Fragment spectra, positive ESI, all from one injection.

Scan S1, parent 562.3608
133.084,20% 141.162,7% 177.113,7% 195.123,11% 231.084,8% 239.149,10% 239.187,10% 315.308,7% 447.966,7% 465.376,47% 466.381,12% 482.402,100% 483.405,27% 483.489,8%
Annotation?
Neutral losses: SO3 to 482.402. By mass alone: 141.162 C10H21+. Retention 6.6 min.

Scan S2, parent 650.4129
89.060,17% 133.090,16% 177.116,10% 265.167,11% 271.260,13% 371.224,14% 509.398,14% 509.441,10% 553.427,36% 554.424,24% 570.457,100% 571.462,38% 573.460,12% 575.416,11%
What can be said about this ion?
Neutral losses: SO3 to 570.457. By mass alone: 89.060 C4H9O2+. Possible markers: 89.060 (polyethylene glycol unit). Retention 6.6 min.

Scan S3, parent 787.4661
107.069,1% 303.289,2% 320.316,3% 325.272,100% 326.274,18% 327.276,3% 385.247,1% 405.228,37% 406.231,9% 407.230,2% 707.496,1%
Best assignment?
Ion formula probably C36H76NaO12S2+. Likely class: Organic sulfuric acids and derivatives. Confidence 0.88. Retention 6.6 min.
Ranked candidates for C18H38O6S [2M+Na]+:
2-(2-tetradecoxyethoxy)ethyl hydrogen sulfate, CCCCCCCCCCCCCCOCCOCCOS(=O)(=O)O, p=0.30
something else, p=0.70

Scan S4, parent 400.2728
89.060,28%[C4H9O2+] 107.070,100%[C4H11O3+] 114.137,7% 141.158,8% 187.025,32% 197.235,8% 205.033,8% 213.232,9% 296.306,7% 303.289,67%[C18H39O3+ (H3NO3S lost)] 304.294,9% 383.246,16%[C18H39O6S+ (NH3 lost)] 384.257,12% 386.241,7%
Annotation?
C18H42NO6S+; most likely C18H38O6S as [M+NH4]+. No structure assigned. Likely class: Organic sulfuric acids and derivatives. A better scan would help confirm this. Confidence 0.78. Retention 6.7 min.
Ranked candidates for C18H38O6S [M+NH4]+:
2-(2-tetradecoxyethoxy)ethyl hydrogen sulfate, CCCCCCCCCCCCCCOCCOCCOS(=O)(=O)O, p=0.37
something else, p=0.63

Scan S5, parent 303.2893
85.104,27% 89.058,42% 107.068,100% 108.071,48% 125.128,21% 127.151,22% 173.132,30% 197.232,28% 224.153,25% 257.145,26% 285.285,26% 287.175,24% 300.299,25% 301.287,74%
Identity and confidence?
Composition C18H39O3+; not identified further. A better scan would help confirm this. Some main peaks are unassigned, so the spectrum may be mixed. Retention 6.7 min.

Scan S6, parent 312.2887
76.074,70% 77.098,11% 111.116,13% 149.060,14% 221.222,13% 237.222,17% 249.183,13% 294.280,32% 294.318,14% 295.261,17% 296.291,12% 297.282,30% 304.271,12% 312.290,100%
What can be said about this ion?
Ion formula probably C19H38NO2+. A better scan would help confirm this. Retention 6.7 min.

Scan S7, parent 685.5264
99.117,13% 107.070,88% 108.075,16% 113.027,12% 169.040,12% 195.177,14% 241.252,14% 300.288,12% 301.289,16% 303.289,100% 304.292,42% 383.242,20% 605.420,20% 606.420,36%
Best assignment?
By mass alone: 107.070 C4H11O3+, 99.117 C7H15+. Retention 6.7 min.

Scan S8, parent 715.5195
89.058,26%[C4H9O2+] 97.100,8%[C7H13+] 133.087,35%[C6H13O3+] 177.113,22%[C8H17O4+] 221.136,8% 257.248,20%[C16H33O2+] 265.162,9%[C12H25O6+] 301.275,24%[C18H37O3+] 327.207,10% 397.240,17%[C18H37O9+] 503.313,9% 547.334,10%[C24H51O13+ (C12H24 lost)] 627.470,10%[C32H67O11+ (C4H8O2 lost)] 715.518,100%[C36H75O13+ precursor]
Annotation?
C36H75O13+; most likely C36H74O13 as [M+H]+. No structure assigned. Confidence 0.90. Retention 6.8 min.
Ranked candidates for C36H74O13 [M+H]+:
CCCCCCCCCCCCOCCOCCOCCOCCOCCOCCOCCOCCOCCOCCOCCOCCO, p=0.30
something else, p=0.70

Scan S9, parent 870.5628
133.085,5%[C6H13O3+] 151.096,21%[C6H15O4+] 285.277,4% 347.315,100%[C20H43O4+] 348.318,27% 349.320,4% 364.343,51% 365.343,14%[C24H45O2+] 369.297,65%[C22H41O4+] 370.305,3% 427.270,7% 444.299,28% 445.304,6% 449.253,18%
What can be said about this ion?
C40H88NO14S2+; most likely C20H42O7S as [2M+NH4]+. No structure assigned. Another ion of the same compound would help confirm this. Confidence 0.82. Retention 6.8 min.

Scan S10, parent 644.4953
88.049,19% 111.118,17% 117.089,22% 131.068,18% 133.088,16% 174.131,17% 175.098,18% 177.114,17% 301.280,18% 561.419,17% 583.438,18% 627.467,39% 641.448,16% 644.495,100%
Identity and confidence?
Ion formula probably C32H70NO11+. A better scan would help confirm this. Retention 6.9 min.

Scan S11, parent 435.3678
83.087,9% 85.100,15%[C6H13+] 89.059,54% 133.086,57% 134.087,9% 141.165,9% 151.096,16%[C6H15O4+] 177.112,18% 195.127,10% 197.244,8% 239.151,19% 241.286,9% 285.278,16%[C18H37O2+ (C6H14O4 lost)] 435.368,100%[C24H51O6+ precursor]
What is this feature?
[M+H]+ of C24H50O6; a weak lead is CCCCCCCCCCCCCCOCCOCCOCCOCCOCCO or something close to it. Confidence 0.51. Retention 7.0 min.
Ranked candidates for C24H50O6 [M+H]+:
CCCCCCCCCCCCCCOCCOCCOCCOCCOCCO, p=0.37
something else, p=0.63

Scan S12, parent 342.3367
76.075,18%[C3H10NO+] 95.065,4% 137.099,3% 187.035,4% 188.039,3% 253.283,4% 308.031,3% 324.322,5% 324.376,4% 325.311,35%[C21H41O2+ (NH3 lost)] 326.314,6% 338.303,4% 340.386,4% 342.338,100%[C21H44NO2+ precursor]
Annotation?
C21H44NO2+; most likely C21H43NO2 as [M+H]+. No structure assigned. Confidence 0.77. Retention 7.2 min.

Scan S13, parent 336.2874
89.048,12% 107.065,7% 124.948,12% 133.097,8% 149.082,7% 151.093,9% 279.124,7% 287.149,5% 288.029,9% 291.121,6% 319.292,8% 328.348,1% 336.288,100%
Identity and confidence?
Composition C19H39NNaO2+; not identified further. Another ion of the same compound would help confirm this. Retention 7.2 min.

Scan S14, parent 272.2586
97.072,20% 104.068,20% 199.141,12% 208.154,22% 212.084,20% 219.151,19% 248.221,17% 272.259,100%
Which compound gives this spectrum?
Ion formula probably C16H34NO2+. Some main peaks are unassigned, so the spectrum may be mixed. Retention 7.4 min.

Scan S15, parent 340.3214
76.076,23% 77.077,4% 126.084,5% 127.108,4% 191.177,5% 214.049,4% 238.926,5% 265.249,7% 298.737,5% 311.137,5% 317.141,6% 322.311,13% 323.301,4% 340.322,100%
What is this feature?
Composition C21H42NO2+; not identified further. Retention 7.4 min.

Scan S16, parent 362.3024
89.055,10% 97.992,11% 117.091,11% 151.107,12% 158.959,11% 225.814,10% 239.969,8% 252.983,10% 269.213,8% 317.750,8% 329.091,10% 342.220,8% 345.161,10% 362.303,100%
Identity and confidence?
Composition C21H41NNaO2+; not identified further. Another ion of the same compound would help confirm this. Retention 7.4 min.

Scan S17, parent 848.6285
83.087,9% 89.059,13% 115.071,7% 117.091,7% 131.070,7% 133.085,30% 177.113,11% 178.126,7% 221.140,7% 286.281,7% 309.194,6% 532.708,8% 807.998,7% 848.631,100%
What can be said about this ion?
By mass alone: 89.059 C4H9O2+. Possible markers: 89.059 (polyethylene glycol unit). Retention 7.4 min.

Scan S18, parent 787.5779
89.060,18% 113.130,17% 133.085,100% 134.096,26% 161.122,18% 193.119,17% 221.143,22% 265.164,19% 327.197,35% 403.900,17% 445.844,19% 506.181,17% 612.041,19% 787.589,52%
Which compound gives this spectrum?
By mass alone: 134.096 C9H12N+, 89.060 C4H9O2+. Possible markers: 89.060 (polyethylene glycol unit). Retention 7.5 min.

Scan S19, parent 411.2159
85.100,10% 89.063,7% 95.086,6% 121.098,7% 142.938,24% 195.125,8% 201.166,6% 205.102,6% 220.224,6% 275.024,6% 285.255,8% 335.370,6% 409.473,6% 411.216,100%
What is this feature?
By mass alone: 95.086 C7H11+, 85.100 C6H13+. Retention 7.5 min.

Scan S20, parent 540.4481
85.100,4% 89.060,13% 127.150,4% 133.086,32% 141.164,5%[C10H21+] 177.111,17% 221.140,4% 285.277,8%[C18H37O2+] 327.199,8%[C14H31O8+] 329.305,9% 523.420,100%[C28H59O8+ (NH3 lost)] 524.424,27% 525.431,5% 540.447,88%[C28H62NO8+ precursor]
Which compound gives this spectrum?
[M+NH4]+ of C28H58O8; a weak lead is CCCCCCCCCCCCCCOCCOCCOCCOCCOCCOCCOCCO or something close to it. Confidence 0.63. Retention 7.6 min.
Ranked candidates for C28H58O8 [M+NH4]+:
CCCCCCCCCCCCCCOCCOCCOCCOCCOCCOCCOCCO, p=0.63
something else, p=0.37

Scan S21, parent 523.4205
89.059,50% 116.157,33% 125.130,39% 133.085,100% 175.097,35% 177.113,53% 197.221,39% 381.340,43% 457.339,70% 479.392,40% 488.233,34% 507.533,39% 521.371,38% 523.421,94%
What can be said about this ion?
Ion formula probably C28H59O8+. Some main peaks are unassigned, so the spectrum may be mixed. Retention 7.6 min.

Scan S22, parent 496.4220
89.060,16% 113.132,9%[C8H17+] 133.087,30% 151.096,9%[C6H15O4+] 177.113,9% 178.114,9% 283.175,26%[C12H27O7+] 285.280,16% 329.304,7% 479.396,100%[C26H55O7+ (NH3 lost)] 480.397,47% 481.398,12% 494.559,11% 496.420,62%[C26H58NO7+ precursor]
Best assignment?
[M+NH4]+ of C26H54O7; a weak lead is 3,6,9,12,15,18-Hexaoxadotriacontan-1-ol, CCCCCCCCCCCCCCOCCOCCOCCOCCOCCOCCO or something close to it. Likely class: Organooxygen compounds. Confidence 0.62. Retention 7.6 min.
Ranked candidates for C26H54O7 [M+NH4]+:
3,6,9,12,15,18-Hexaoxadotriacontan-1-ol, CCCCCCCCCCCCCCOCCOCCOCCOCCOCCOCCO, p=0.62
something else, p=0.38

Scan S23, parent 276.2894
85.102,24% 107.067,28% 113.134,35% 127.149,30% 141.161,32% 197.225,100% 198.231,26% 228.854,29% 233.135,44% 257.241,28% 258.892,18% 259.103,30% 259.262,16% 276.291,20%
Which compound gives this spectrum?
Ion formula probably C16H38NO2+. Another ion of the same compound would help confirm this. Some main peaks are unassigned, so the spectrum may be mixed. Retention 7.7 min.

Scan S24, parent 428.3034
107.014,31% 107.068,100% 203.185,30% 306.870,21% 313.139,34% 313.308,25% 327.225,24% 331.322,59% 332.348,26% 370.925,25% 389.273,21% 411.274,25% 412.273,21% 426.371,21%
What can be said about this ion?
Neutral losses: NH3 to 411.274. Retention 7.8 min.

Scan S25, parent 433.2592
95.086,13%[C7H11+] 151.010,10% 175.003,13% 186.158,8% 219.025,7% 267.220,8% 297.275,8% 333.186,8% 353.174,13% 353.303,100%[C20H42NaO3+ (SO3 lost)] 354.305,27% 355.298,12% 375.379,7% 433.253,7%
Annotation?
Ion formula probably C20H42NaO6S+. Confidence 0.57. Retention 7.8 min.
Ranked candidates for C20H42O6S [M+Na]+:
2-(2-hexadecoxyethoxy)ethyl hydrogen sulfate, CCCCCCCCCCCCCCCCOCCOCCOS(=O)(=O)O, p=0.38
something else, p=0.62

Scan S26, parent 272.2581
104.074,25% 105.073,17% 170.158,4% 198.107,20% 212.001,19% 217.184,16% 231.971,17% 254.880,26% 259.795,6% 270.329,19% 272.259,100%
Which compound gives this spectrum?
Ion formula probably C16H34NO2+. Some main peaks are unassigned, so the spectrum may be mixed. Retention 7.8 min.

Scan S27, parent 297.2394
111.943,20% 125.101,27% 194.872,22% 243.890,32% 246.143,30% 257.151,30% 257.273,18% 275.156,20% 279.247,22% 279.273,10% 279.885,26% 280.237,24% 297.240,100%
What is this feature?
Ion formula probably C16H34NaO3+. Another ion of the same compound would help confirm this. Some main peaks are unassigned, so the spectrum may be mixed. Retention 7.8 min.

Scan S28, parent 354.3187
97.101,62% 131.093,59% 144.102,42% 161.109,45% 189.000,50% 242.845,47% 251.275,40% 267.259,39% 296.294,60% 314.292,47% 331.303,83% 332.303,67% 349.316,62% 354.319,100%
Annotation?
By mass alone: 97.101 C7H13+. Retention 7.8 min.

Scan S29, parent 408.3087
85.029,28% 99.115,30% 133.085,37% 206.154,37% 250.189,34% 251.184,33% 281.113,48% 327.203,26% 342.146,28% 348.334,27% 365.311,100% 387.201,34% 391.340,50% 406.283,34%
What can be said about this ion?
By mass alone: 99.115 C7H15+, 85.029 C4H5O2+. Retention 7.9 min.

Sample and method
Organism listed for the study: Homo sapiens
Instrument: maXis
Material: personal beauty product
Method: UPLC-Q-TOF maXis positive mode
Project: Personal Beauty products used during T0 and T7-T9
